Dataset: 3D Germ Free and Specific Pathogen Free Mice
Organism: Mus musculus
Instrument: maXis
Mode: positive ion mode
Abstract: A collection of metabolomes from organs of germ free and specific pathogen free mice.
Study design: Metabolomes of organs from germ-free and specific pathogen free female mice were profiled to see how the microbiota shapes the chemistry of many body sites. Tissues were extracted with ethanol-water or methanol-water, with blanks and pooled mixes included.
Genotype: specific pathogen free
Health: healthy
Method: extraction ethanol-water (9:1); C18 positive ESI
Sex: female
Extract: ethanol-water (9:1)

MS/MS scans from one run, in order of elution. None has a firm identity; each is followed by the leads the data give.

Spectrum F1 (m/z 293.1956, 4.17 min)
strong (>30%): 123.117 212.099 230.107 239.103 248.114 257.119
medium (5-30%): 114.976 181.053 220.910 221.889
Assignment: No confident formula. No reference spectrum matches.

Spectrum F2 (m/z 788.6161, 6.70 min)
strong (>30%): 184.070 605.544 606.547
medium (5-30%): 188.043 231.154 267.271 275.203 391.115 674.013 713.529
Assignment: Best ion formula, uncertain: C44H87NO8P+.

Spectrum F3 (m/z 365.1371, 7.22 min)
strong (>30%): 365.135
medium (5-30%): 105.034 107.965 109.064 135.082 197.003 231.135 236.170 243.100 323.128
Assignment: Neutral losses: C2H2O to 323.128. No confident formula. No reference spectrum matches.
